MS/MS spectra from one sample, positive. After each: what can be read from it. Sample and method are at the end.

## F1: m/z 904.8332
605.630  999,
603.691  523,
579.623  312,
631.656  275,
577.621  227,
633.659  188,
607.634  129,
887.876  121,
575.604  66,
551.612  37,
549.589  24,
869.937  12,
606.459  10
Tentative composition C57H110NO6+. This scan alone may not settle the call. Observed at 29.1 min.

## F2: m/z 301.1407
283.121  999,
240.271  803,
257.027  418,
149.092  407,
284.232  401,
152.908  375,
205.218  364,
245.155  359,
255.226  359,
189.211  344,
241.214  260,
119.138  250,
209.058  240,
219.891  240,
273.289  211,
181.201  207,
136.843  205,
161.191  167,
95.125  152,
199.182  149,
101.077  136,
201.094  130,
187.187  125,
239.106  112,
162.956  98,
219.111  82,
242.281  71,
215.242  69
Tentative composition C16H22NaO4+. Much of the strong signal is not assigned to this ion. Observed at 29.0 min.

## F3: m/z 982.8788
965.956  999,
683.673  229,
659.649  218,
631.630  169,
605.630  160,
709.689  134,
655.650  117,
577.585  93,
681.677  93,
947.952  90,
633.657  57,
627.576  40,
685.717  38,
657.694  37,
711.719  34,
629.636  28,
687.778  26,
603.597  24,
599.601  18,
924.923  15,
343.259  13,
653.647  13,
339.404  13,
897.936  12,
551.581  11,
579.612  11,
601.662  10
Ion formula C63H116NO6+; adduct and structure open. Observed at 29.2 min.

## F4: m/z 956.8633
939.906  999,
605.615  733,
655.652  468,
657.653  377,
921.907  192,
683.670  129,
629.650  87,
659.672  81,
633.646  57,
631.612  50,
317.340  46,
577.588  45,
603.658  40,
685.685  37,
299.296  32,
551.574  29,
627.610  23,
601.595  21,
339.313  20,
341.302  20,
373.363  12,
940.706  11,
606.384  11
Ion formula C61H114NO6+; adduct and structure open. Observed at 29.1 min.

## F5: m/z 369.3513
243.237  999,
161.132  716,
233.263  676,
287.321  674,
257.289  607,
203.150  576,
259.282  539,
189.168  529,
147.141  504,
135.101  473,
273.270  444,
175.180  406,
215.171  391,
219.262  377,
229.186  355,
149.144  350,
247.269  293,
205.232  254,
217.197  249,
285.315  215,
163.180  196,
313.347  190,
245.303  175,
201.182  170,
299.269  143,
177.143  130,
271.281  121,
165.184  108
Tentative composition C27H45+. This scan alone may not settle the call. Much of the strong signal is not assigned to this ion. Observed at 29.0 min.

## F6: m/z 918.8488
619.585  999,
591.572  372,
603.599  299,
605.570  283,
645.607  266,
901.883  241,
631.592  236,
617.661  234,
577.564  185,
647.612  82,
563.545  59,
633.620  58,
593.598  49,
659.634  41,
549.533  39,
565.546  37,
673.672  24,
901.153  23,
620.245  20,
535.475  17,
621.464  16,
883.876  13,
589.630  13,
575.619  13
Tentative composition C58H112NO6+. Observed at 29.1 min.

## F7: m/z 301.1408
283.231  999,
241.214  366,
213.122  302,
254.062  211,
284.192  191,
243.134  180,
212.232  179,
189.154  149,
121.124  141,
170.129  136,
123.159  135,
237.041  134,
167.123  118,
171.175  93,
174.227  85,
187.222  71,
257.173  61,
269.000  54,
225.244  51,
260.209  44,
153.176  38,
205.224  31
Ion formula C16H22NaO4+; adduct and structure open. This ion alone may not settle the call. Observed at 29.1 min.

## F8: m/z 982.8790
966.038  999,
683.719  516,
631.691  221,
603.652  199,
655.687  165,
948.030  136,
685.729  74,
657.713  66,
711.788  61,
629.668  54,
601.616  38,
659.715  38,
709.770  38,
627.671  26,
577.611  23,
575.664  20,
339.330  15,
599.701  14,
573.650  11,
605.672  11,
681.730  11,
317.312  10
Tentative composition C63H116NO6+. Much of the strong signal is not assigned to this ion. Observed at 29.0 min.

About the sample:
Source: Homo sapiens
Instrument: LTQ Orbitrap Velos
Method: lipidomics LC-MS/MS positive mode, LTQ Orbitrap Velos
Material: hepatocarcinoma cell line cells
Extract: chloroform/methanol lipid phase (MPLEx)
Treatment: mock infection (no virus)
Time: 24 h
Dataset: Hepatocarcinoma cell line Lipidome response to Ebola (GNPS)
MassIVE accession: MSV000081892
